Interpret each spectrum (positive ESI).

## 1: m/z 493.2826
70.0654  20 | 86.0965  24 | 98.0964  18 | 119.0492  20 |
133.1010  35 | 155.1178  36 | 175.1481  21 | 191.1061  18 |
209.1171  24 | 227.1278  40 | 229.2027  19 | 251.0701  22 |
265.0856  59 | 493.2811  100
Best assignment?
Ion C28H37N4O4+, likely [M+H]+ of C28H36N4O4; structure open. A better scan would help confirm this. Estimated probability 0.80. Elutes at 138 s.
Annotated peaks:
70.0654 = C4H8N+
86.0965 = C5H12N+
98.0964 = C6H12N+
119.0492 = C8H7O+
133.1010 = C10H13+
155.1178 = C8H15N2O+
175.1481 = C13H19+
191.1061 = C12H15O2+
209.1171 = C12H17O3+
227.1278 = C12H19O4+
229.2027 = C11H25N4O+
251.0701 = C16H11O3+
265.0856 = C17H13O3+
493.2811 = C28H37N4O4+ (precursor)
Possible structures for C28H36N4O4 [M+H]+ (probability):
O=C1C2c3cc(ccc3OC2c2ccc(O)cc2)C2CC(O)=NCCCN1CCCCNCCCN2, p=0.27
O=C1CC2NCCCCNCCCN(CCCN1)C(=O)C1c3cc2ccc3OC1c1ccc(O)cc1, p=0.06
O=C1CC2NCCCNCCCCN(CCCN1)C(=O)C=Cc1ccc(O)c(c1)Oc1ccc2cc1, p=0.06
O=C1CC2NCCCNCCCCN(CCCN1)C(=O)C1c3c(cccc32)OC1c1ccc(O)cc1, p=0.05
other, p=0.56

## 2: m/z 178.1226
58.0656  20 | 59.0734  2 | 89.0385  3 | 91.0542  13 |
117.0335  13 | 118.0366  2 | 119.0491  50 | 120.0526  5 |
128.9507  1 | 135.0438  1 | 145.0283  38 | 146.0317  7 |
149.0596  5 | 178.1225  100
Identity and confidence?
Ion C11H16NO+, likely [M]+ of C11H16NO; structure open. A better scan would help confirm this. Estimated probability 0.77. Elutes at 141 s.
Annotated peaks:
58.0656 = C3H8N+
89.0385 = C7H5+ loss of C4H11NO
91.0542 = C7H7+ loss of C4H9NO
119.0491 = C8H7O+ loss of C3H9N
178.1225 = C11H16NO+ (precursor)
Possible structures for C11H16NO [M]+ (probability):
(3-formylphenyl)methyl-trimethylazanium, C[N+](C)(C)Cc1cccc(C=O)c1, p=0.23
trimethyl(phenacyl)azanium, C[N+](C)(C)CC(=O)c1ccccc1, p=0.13
(2-formylphenyl)methyl-trimethylazanium, C[N+](C)(C)Cc1ccccc1C=O, p=0.08
(4-formylphenyl)methyl-trimethylazanium, C[N+](C)(C)Cc1ccc(C=O)cc1, p=0.03
other, p=0.53

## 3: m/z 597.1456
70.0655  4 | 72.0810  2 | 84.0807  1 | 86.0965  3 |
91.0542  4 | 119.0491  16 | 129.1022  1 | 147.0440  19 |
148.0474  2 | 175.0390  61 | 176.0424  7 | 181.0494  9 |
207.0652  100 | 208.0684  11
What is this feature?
Best ion formula, uncertain: C26H29O16+. Likely class: Organooxygen compounds. Estimated probability 0.79. Elutes at 142 s.
Annotated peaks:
91.0542 = C7H7+
119.0491 = C8H7O+
147.0440 = C9H7O2+
175.0390 = C10H7O3+
181.0494 = C9H9O4+
207.0652 = C11H11O4+

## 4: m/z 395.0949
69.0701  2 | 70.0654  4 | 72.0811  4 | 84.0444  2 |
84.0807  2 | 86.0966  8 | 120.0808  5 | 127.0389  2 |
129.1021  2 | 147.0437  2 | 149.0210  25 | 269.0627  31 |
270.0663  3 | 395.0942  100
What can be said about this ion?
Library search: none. Formula: undetermined. Small ions: 120.0808 C8H10N+, 86.0966 C5H12N+, 84.0807 C5H10N+, 84.0444 C4H6NO+, 72.0811 C4H10N+, 70.0654 C4H8N+, 69.0701 C5H9+. Elutes at 142 s.

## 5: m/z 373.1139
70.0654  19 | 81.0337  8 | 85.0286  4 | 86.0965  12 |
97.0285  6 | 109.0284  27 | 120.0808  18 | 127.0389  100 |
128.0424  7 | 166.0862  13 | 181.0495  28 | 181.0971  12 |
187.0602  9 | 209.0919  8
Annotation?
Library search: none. Tentative formulas, best first: C17H17N4O6+, score 0.44. Small ions: 120.0808 C8H10N+, 109.0284 C6H5O2+, 97.0285 C5H5O2+, 86.0965 C5H12N+, 81.0337 C5H5O+, 70.0654 C4H8N+. Elutes at 143 s.

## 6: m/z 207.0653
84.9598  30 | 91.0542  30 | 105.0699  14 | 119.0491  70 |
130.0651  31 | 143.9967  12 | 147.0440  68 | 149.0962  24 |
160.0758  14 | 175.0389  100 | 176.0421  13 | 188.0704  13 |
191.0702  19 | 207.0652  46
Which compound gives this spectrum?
[M+H-H2O]+ of C11H12O5, probably Sinapic acid, COc1cc(C=CC(=O)O)cc(OC)c1O. Estimated probability 0.79. Elutes at 144 s.
Annotated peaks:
91.0542 = C7H7+ benzyl/tropylium
105.0699 = C8H9+
119.0491 = C8H7O+ loss of C3H4O3
147.0440 = C9H7O2+ coumaroyl acylium
175.0389 = C10H7O3+ loss of CH4O
207.0652 = C11H11O4+ (precursor)
Possible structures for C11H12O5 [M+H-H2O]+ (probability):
Sinapic acid, COc1cc(C=CC(=O)O)cc(OC)c1O, p=0.79
other, p=0.21

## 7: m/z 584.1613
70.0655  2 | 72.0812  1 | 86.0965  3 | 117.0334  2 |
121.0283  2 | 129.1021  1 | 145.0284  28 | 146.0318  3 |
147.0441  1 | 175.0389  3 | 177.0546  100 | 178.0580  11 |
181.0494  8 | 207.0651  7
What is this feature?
Best ion formula, uncertain: C25H30NO15+. A better scan would help confirm this. Estimated probability 0.85. Elutes at 145 s.
Annotated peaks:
145.0284 = C9H5O2+
177.0546 = C10H9O3+
181.0494 = C9H9O4+
207.0651 = C11H11O4+

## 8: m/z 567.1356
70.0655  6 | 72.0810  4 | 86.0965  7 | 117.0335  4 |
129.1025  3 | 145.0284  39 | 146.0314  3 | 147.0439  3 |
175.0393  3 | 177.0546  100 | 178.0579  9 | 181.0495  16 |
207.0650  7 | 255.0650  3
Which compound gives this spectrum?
Best ion formula, uncertain: C25H27O15+. Estimated probability 0.66. Elutes at 156 s.
Annotated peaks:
117.0335 = C8H5O+
145.0284 = C9H5O2+
177.0546 = C10H9O3+
181.0495 = C9H9O4+
207.0650 = C11H11O4+
Possible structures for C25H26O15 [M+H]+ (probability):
COc1cc(C=CC(=O)OC(C(=O)O)C(O)C(O)C(OC(=O)c2cc(OC)c(O)c(OC)c2)C(=O)O)ccc1O (in silico), p=0.13
other, p=0.87

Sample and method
Species: Mus musculus
Acquired on: Q Exactive
Study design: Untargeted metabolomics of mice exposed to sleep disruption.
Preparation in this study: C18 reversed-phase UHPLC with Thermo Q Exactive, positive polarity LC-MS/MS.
Strain: C57BL/6N
Method: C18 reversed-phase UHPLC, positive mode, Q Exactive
Treatment: sleep disruption (group not specified)
Data set: ONR MouseStudy
